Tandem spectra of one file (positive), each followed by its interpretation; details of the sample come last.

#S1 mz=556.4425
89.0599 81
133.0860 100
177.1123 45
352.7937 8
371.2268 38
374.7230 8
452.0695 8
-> Likely Octaethylene glycol monododecyl ether, CCCCCCCCCCCCOCCOCCOCCOCCOCCOCCOCCOCCO or a close isomer (C28H58O9, [M+NH4]+). Likely class: Organooxygen compounds. Confidence 0.75.
Chance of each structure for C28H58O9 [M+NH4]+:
- Octaethylene glycol monododecyl ether, CCCCCCCCCCCCOCCOCCOCCOCCOCCOCCOCCOCCO, p=0.75
- other, p=0.25

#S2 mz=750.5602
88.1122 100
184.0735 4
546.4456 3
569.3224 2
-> Tentative formulas, best first: C47H77NO4P+ 0.10. Small ions: 88.1122 C5H14N+.

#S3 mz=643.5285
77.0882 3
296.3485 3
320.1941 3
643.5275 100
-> The ion is C39H72NaO5+. Another ion of the same compound would help confirm this.

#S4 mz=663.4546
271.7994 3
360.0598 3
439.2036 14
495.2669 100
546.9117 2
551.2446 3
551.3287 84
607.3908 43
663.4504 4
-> Main product ions: 551.3287 C34H48O4P+, 495.2669 C30H40O4P+. Likely Tris(2,4-di-tert-butylphenyl)phosphate, CC(C)(C)c1ccc(OP(=O)(Oc2ccc(C(C)(C)C)cc2C(C)(C)C)Oc2ccc(C(C)(C)C)cc2C(C)(C)C)c(C(C)(C)C)c1 (C42H63O4P, [M+H]+). Likely class: Organic phosphoric acids and derivatives. Confidence 0.80.
Chance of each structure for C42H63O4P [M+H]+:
- Tris(2,4-di-tert-butylphenyl)phosphate, CC(C)(C)c1ccc(OP(=O)(Oc2ccc(C(C)(C)C)cc2C(C)(C)C)Oc2ccc(C(C)(C)C)cc2C(C)(C)C)c(C(C)(C)C)c1, p=0.80
- tris(3,5-ditert-butylphenyl) phosphate, CC(C)(C)c1cc(OP(=O)(Oc2cc(C(C)(C)C)cc(C(C)(C)C)c2)Oc2cc(C(C)(C)C)cc(C(C)(C)C)c2)cc(C(C)(C)C)c1, p=0.04
- other, p=0.16

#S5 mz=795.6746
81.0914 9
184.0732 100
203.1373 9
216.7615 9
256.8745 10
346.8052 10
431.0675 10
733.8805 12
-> Probably SM 42:2;O2, C47H93N2O6P, as [M+H-H2O]+. Confidence 0.81.

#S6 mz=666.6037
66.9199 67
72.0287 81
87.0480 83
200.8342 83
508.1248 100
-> Tentative composition C41H80NO5+. Some main peaks are unassigned, so the spectrum may be mixed.

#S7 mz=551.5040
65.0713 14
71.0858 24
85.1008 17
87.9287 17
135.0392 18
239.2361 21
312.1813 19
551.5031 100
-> Tentative composition C35H67O4+.

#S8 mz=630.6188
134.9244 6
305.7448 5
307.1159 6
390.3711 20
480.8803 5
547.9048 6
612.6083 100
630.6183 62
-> Tentative composition C42H80NO2+. Confidence 0.81.

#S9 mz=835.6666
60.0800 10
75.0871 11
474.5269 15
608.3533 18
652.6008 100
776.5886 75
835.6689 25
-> Probably SM 42:2;O2, C47H93N2O6P, as [M+Na]+.

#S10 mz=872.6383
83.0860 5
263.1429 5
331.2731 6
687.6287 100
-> Tentative composition C48H91NO10P+. Confidence 0.90.

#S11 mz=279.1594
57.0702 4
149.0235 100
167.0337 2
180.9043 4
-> [M+H]+ of C16H22O4; best candidate, uncertain: MEHP, CCCCC(CC)COC(=O)c1ccccc1C(=O)O. Confidence 0.66.
Chance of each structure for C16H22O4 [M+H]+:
- MEHP, CCCCC(CC)COC(=O)c1ccccc1C(=O)O, p=0.66
- Octyl hydrogen phthalate, CCCCCCCCOC(=O)c1ccccc1C(=O)O, p=0.04
- other, p=0.30

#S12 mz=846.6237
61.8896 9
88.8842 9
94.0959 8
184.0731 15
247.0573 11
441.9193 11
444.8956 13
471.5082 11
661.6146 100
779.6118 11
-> Tentatively the lipid HexCer 42:3;O2 (C48H89NO8, [M+K]+). Another ion of the same compound would help confirm this. Confidence 0.56.

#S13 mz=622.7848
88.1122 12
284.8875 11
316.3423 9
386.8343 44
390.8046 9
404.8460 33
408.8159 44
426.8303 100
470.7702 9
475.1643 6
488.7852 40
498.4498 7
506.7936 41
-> Reads as inorganic or metal-containing ion. Confidence 0.80.

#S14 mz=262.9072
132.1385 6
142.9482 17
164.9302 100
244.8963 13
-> Reads as inorganic or metal-containing ion. Confidence 0.80.

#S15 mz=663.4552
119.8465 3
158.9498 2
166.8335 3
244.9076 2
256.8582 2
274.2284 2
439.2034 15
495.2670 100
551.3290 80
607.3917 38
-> Likely Tris(2,4-di-tert-butylphenyl)phosphate, CC(C)(C)c1ccc(OP(=O)(Oc2ccc(C(C)(C)C)cc2C(C)(C)C)Oc2ccc(C(C)(C)C)cc2C(C)(C)C)c(C(C)(C)C)c1 (C42H63O4P, [M+H]+). Confidence 0.80.
Chance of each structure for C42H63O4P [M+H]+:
- Tris(2,4-di-tert-butylphenyl)phosphate, CC(C)(C)c1ccc(OP(=O)(Oc2ccc(C(C)(C)C)cc2C(C)(C)C)Oc2ccc(C(C)(C)C)cc2C(C)(C)C)c(C(C)(C)C)c1, p=0.80
- tris(3,5-ditert-butylphenyl) phosphate, CC(C)(C)c1cc(OP(=O)(Oc2cc(C(C)(C)C)cc(C(C)(C)C)c2)Oc2cc(C(C)(C)C)cc(C(C)(C)C)c2)cc(C(C)(C)C)c1, p=0.04
- other, p=0.16

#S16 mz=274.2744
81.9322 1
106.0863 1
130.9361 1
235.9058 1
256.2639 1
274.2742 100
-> The ion is C16H36NO2+.

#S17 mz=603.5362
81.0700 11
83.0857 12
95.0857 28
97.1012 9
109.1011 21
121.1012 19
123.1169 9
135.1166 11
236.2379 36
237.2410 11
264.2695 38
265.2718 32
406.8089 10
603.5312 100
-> Small ions: 121.1012 C9H13+, 109.1011 C8H13+, 95.0857 C7H11+.

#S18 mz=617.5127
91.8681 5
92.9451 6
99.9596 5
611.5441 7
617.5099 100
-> Reads as inorganic or metal-containing ion. Confidence 0.65.

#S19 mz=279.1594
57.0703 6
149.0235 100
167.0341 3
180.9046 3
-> [M+H]+ of C16H22O4; best candidate, uncertain: MEHP, CCCCC(CC)COC(=O)c1ccccc1C(=O)O. Likely class: Benzene and substituted derivatives. Confidence 0.66.
Chance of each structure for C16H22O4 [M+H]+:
- MEHP, CCCCC(CC)COC(=O)c1ccccc1C(=O)O, p=0.66
- Octyl hydrogen phthalate, CCCCCCCCOC(=O)c1ccccc1C(=O)O, p=0.04
- other, p=0.30

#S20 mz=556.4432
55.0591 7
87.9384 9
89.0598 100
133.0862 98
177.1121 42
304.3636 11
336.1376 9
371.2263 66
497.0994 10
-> Likely Octaethylene glycol monododecyl ether, CCCCCCCCCCCCOCCOCCOCCOCCOCCOCCOCCOCCO or a close isomer (C28H58O9, [M+NH4]+). Likely class: Organooxygen compounds. Confidence 0.74.
Chance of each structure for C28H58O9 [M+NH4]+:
- Octaethylene glycol monododecyl ether, CCCCCCCCCCCCOCCOCCOCCOCCOCCOCCOCCOCCO, p=0.74
- other, p=0.26

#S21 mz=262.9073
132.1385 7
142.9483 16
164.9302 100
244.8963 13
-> Reads as inorganic or metal-containing ion. Confidence 0.80.

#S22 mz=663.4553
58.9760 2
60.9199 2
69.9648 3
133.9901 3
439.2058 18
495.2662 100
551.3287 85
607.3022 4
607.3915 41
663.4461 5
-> Likely Tris(2,4-di-tert-butylphenyl)phosphate, CC(C)(C)c1ccc(OP(=O)(Oc2ccc(C(C)(C)C)cc2C(C)(C)C)Oc2ccc(C(C)(C)C)cc2C(C)(C)C)c(C(C)(C)C)c1 (C42H63O4P, [M+H]+). Likely class: Organic phosphoric acids and derivatives. Confidence 0.80.
Chance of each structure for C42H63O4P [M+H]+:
- Tris(2,4-di-tert-butylphenyl)phosphate, CC(C)(C)c1ccc(OP(=O)(Oc2ccc(C(C)(C)C)cc2C(C)(C)C)Oc2ccc(C(C)(C)C)cc2C(C)(C)C)c(C(C)(C)C)c1, p=0.80
- tris(3,5-ditert-butylphenyl) phosphate, CC(C)(C)c1cc(OP(=O)(Oc2cc(C(C)(C)C)cc(C(C)(C)C)c2)Oc2cc(C(C)(C)C)cc(C(C)(C)C)c2)cc(C(C)(C)C)c1, p=0.04
- other, p=0.16

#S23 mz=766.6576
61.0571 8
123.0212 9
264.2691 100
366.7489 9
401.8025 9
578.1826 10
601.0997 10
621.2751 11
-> Probably HexCer 40:1;O2, C46H89NO8, as [M+H-H2O]+. Confidence 0.81.

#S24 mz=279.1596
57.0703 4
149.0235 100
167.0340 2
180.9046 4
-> [M+H]+ of C16H22O4; a weak lead is Dibutyl phthalate, CCCCOC(=O)c1ccccc1C(=O)OCCCC or something close to it. Likely class: Benzene and substituted derivatives. Confidence 0.67.
Chance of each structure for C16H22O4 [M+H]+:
- Dibutyl phthalate, CCCCOC(=O)c1ccccc1C(=O)OCCCC, p=0.67
- Diisobutyl phthalate, CC(C)COC(=O)c1ccccc1C(=O)OCC(C)C, p=0.09
- other, p=0.24

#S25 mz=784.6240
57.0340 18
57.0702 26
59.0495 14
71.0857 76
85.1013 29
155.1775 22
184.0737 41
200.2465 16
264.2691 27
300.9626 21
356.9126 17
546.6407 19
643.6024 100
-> Tentative composition C45H87NO7P+. Confidence 0.58.

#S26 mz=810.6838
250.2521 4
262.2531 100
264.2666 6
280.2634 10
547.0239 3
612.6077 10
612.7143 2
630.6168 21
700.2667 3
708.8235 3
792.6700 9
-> Probably HexCer 42:2;O2, C48H91NO8, as [M+H]+. Confidence 0.89.

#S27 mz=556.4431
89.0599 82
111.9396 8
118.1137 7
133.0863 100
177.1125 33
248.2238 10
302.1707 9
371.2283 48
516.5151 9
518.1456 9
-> Likely Octaethylene glycol monododecyl ether, CCCCCCCCCCCCOCCOCCOCCOCCOCCOCCOCCOCCO or a close isomer (C28H58O9, [M+NH4]+). Likely class: Organooxygen compounds. Confidence 0.74.
Chance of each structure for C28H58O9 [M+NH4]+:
- Octaethylene glycol monododecyl ether, CCCCCCCCCCCCOCCOCCOCCOCCOCCOCCOCCOCCO, p=0.74
- other, p=0.26

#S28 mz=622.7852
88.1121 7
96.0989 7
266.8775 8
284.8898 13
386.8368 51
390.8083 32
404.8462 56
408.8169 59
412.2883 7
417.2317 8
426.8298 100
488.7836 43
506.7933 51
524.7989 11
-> Reads as inorganic or metal-containing ion. Confidence 0.80.

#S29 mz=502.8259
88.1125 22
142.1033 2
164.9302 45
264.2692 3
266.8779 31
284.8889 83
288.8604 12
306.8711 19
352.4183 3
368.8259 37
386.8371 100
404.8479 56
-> Reads as inorganic or metal-containing ion. Confidence 0.80.

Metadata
Organism or sample type: Homo sapiens
MS platform: Thermo Q Exactive Orbitrap
Study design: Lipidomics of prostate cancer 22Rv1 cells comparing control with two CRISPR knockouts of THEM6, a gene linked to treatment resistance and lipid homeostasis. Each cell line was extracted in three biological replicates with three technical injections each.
Strain: 22Rv1
Material: prostate cancer cells
Genotype: THEM6 knockout 2 (CRISPR)
Extract: butanol-methanol 1:1
This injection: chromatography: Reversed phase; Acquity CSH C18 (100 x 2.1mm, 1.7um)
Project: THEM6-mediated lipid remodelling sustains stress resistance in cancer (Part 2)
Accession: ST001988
